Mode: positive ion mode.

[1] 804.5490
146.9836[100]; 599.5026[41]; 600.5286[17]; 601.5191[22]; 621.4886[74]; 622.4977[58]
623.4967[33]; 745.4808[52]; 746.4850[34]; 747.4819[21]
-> Tentative composition C44H80NNaO8P+. Likely class: Glycerophospholipids. Estimated probability 0.77. Eluted at 8.0 min.
Annotated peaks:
  747.4819 C40H71NNaO8P+•
  746.4850 C41H72NaO8P+•
  745.4808 C41H71NaO8P+ (loss of C3H9N)
  146.9836 C4H4O4P+

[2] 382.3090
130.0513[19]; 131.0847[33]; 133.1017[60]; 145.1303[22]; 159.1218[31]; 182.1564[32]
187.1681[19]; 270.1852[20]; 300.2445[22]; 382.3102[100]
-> Ion formula C26H40NO+; adduct and structure open. A better scan would help confirm this. Eluted at 7.6 min.

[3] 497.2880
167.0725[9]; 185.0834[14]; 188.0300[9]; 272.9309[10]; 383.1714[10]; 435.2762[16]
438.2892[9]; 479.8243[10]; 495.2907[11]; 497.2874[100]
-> Tentative composition C28H42NaO6+. This ion alone may not settle the call. Eluted at 7.3 min.

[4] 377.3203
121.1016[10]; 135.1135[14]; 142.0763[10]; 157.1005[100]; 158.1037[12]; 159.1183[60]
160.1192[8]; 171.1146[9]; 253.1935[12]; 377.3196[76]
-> Tentative composition C28H41+. This ion alone may not settle the call. Estimated probability 0.74. Eluted at 8.2 min.
Annotated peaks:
  377.3196 C28H41+ precursor
  253.1935 C19H25+
  157.1005 C12H13+
  121.1016 C9H13+

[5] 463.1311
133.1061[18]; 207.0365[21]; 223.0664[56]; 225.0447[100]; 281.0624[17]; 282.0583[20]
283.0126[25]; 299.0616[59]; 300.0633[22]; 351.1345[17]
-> Tentative composition C23H22F3N2O3S+. Estimated probability 0.69. Eluted at 7.2 min.
Annotated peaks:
  299.0616 C16H9F2N2O2+

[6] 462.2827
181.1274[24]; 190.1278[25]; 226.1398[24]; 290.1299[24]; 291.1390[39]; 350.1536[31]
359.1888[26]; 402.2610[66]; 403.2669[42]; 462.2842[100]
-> Tentative composition C24H41NNaO6+. Eluted at 7.0 min.

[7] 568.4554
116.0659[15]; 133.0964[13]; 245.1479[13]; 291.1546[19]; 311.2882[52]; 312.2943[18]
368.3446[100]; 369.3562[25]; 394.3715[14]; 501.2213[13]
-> Tentative composition C33H62NO6+. A better scan would help confirm this. Much of the strong signal is not assigned to this ion. Eluted at 7.5 min.

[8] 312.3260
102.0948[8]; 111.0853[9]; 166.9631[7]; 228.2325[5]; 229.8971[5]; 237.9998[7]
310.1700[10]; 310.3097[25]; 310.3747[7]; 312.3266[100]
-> Tentative composition C20H42NO+. Eluted at 8.2 min.

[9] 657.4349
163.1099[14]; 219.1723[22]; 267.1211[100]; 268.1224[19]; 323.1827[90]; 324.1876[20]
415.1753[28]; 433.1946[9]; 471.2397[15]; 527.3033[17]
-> [M+H]+ of C39H60O8; best candidate, uncertain: CC(C)(C)c1cc(CCC(=O)OCC(CO)(CO)COC(=O)CCc2cc(C(C)(C)C)c(O)c(C(C)(C)C)c2)cc(C(C)(C)C)c1O. Eluted at 7.5 min.

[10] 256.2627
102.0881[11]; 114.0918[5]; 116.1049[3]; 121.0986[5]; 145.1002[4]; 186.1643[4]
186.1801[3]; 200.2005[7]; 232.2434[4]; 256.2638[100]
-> Tentative composition C16H34NO+. A better scan would help confirm this. Eluted at 7.2 min.

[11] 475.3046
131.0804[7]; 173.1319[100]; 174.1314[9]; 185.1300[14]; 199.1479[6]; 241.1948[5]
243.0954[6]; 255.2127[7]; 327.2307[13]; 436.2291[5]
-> Tentative composition C28H43O6+. A better scan would help confirm this. Estimated probability 0.81. Eluted at 7.3 min.
Annotated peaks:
  327.2307 C22H31O2+
  255.2127 C19H27+
  241.1948 C18H25+
  199.1479 C15H19+
  173.1319 C13H17+

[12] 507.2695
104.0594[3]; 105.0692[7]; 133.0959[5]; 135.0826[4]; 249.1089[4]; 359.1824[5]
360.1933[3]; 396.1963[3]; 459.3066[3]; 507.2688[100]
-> Tentative composition C29H40NaO6+. This ion alone may not settle the call. Eluted at 7.1 min.

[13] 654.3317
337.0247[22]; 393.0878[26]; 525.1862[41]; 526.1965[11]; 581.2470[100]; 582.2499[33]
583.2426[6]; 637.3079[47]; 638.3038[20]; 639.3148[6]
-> Tentative composition C33H54NO8P2+. The call may need more than this one scan. Estimated probability 0.58. Eluted at 7.6 min.
Annotated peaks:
  638.3038 C32H50NO8P2+ (loss of CH4)
  637.3079 C33H51O8P2+ (loss of NH3)
  581.2470 C29H43O8P2+ (loss of C4H11N)
  393.0878 C15H23O8P2+
Ranked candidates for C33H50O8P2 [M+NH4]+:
  CC(C)(C)c1ccc(OP2(=O)OCC3(CO2)COP(=O)(Oc2ccc(C(C)(C)C)cc2C(C)(C)C)OC3)c(C(C)(C)C)c1 0.30
  not listed 0.70

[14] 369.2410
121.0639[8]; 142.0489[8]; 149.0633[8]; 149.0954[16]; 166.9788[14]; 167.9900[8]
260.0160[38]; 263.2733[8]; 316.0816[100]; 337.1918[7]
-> Tentative composition C22H34NaO3+. This ion alone may not settle the call. Much of the strong signal is not assigned to this ion. Eluted at 7.8 min.

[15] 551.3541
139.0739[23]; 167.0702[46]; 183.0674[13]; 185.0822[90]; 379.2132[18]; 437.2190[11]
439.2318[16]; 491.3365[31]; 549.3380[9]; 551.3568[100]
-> C29H52NaO8+; most likely C29H52O8 as [M+Na]+. No structure assigned. Estimated probability 0.83. Eluted at 8.2 min.
Annotated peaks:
  551.3568 C29H52NaO8+ precursor
  439.2318 C21H36NaO8+
  185.0822 C9H13O4+
  167.0702 C9H11O3+
  139.0739 C6H12NaO2+

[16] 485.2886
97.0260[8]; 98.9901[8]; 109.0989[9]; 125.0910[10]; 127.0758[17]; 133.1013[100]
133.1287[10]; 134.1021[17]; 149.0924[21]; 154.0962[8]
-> [M+H]+ of C29H40O6, probably CCCc1ccc(C2OC(C(O)CO)C3OC(c4ccc(CCC)cc4)OC(CCC)C3O2)cc1. Estimated probability 0.83. Eluted at 7.1 min.
Annotated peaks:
  133.1013 C10H13+
  127.0758 C7H11O2+
Ranked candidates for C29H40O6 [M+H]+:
  CCCc1ccc(C2OC(C(O)CO)C3OC(c4ccc(CCC)cc4)OC(CCC)C3O2)cc1 0.83
  not listed 0.17

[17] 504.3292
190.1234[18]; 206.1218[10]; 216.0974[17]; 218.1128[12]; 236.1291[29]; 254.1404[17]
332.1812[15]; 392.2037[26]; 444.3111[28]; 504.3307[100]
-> C27H47NNaO6+; most likely C27H47NO6 as [M+Na]+. No structure assigned. A better scan would help confirm this. Estimated probability 0.86. Eluted at 7.7 min.
Annotated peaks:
  504.3307 C27H47NNaO6+ precursor
  392.2037 C19H31NNaO6+
  332.1812 C17H27NNaO4+
  254.1404 C13H20NO4+
  236.1291 C13H18NO3+
  190.1234 C12H16NO+

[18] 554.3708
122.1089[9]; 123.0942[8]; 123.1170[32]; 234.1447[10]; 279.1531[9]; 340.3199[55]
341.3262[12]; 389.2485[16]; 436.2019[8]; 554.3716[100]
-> By mass alone: 123.1170 C9H15+. No confident formula. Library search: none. Eluted at 7.3 min.

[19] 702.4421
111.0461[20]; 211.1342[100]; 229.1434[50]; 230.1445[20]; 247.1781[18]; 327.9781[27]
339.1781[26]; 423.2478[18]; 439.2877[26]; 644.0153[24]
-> C36H64NO12+; most likely C36H60O12 as [M+NH4]+. No structure assigned. A better scan would help confirm this. Estimated probability 0.72. Eluted at 7.3 min.
Annotated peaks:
  439.2877 C21H43O9+
  339.1781 C18H27O6+
  229.1434 C12H21O4+
  211.1342 C12H19O3+

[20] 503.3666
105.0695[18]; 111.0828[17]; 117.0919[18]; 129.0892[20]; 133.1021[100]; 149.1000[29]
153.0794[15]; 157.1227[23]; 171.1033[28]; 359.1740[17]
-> By mass alone: 133.1021 C10H13+, 117.0919 C6H13O2+, 105.0695 C8H9+. No confident formula. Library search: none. Eluted at 7.1 min.

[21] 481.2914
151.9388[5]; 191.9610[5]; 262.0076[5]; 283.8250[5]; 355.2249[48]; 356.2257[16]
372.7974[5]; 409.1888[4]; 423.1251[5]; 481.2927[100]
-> C28H42NaO5+; most likely C28H42O5 as [M+Na]+. No structure assigned. A better scan would help confirm this. Estimated probability 0.78. Eluted at 7.4 min.
Ranked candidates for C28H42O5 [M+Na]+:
  Chaxine B, CC(C)C(C)C=CC(C)C1CCC2C(=CC(=O)OC3(C)CCC(O)CC3=O)C(=O)CCC21C 0.30
  CC(C)C(C)C=CC(C)C1CCC2C(=CC(=O)OC3CCC(C)(O)C(=O)C3)C(=O)CCC21C 0.03
  not listed 0.67

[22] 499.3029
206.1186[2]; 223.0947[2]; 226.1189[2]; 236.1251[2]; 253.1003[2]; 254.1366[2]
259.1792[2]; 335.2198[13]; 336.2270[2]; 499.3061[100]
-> No confident formula. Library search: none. Eluted at 7.7 min.

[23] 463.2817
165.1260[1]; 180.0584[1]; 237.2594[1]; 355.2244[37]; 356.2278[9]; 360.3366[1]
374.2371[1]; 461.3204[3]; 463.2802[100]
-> Tentative composition C28H40NaO4+. A better scan would help confirm this. Estimated probability 0.66. Eluted at 7.8 min.
Annotated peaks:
  463.2802 C28H40NaO4+ precursor
  165.1260 C9H18NaO+
Ranked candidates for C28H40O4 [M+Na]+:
  Jiangxienone, CC(C)C(C)C=CC(C)C1CCC2C(=CC(=O)OC3(C)CCC=CC3=O)C(=O)CCC21C 0.25
  not listed 0.75

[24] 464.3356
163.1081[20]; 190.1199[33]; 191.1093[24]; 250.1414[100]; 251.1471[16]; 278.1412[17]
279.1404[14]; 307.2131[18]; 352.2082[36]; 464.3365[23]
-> Tentative composition C27H46NO5+. A better scan would help confirm this. Eluted at 8.0 min.

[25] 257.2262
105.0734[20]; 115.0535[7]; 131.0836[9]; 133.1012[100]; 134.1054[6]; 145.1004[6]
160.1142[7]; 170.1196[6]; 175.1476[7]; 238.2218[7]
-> Tentative composition C19H29+. May be an in-source fragment. Estimated probability 0.82. Eluted at 7.0 min.
Annotated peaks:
  175.1476 C13H19+ (loss of C6H10)
  145.1004 C11H13+
  133.1012 C10H13+
  115.0535 C9H7+

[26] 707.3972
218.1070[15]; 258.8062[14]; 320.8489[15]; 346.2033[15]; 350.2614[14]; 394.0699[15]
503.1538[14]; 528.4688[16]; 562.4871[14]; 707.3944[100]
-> Tentative composition C36H60NaO12+. This ion alone may not settle the call. Eluted at 7.2 min.

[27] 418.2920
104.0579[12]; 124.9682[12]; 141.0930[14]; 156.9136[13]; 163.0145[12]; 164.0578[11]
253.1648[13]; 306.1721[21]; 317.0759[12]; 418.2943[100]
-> Tentative composition C25H40NO4+. A better scan would help confirm this. Eluted at 7.6 min.

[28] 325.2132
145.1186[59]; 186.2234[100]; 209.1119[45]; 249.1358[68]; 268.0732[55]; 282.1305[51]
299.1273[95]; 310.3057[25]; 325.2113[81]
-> Ion formula C20H30NaO2+; adduct and structure open. This ion alone may not settle the call. Much of the strong signal is not assigned to this ion. Eluted at 6.9 min.

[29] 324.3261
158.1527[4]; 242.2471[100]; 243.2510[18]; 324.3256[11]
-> C21H42NO+; most likely C21H41NO as [M+H]+. No structure assigned. A better scan would help confirm this. Estimated probability 0.89. Eluted at 8.1 min.
Annotated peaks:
  324.3256 C21H42NO+ precursor
  242.2471 C15H32NO+ (loss of C6H10)

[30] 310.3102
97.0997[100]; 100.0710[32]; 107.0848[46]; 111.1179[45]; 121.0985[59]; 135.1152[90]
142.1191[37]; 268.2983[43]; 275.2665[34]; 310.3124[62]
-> Tentative composition C20H40NO+. A better scan would help confirm this. Much of the strong signal is not assigned to this ion. Eluted at 7.9 min.

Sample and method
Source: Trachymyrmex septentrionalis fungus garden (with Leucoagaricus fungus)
Acquired on: maXis
Study design: Fungus gardens of the ant Trachymyrmex septentrionalis were collected from colonies at several sites and extracted with dichloromethane-methanol. The study is a survey of fungus garden chemistry by LC-MS/MS, with solvent blanks and standard mixes as controls.
Material: fungus garden
Health: healthy
Method: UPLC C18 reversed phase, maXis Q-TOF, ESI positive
Extract: dichloromethane-methanol 2:1
Setting: Georgia (colony collection site)
Latitude and longitude as deposited: 33.08 N, 81.77 W
Study: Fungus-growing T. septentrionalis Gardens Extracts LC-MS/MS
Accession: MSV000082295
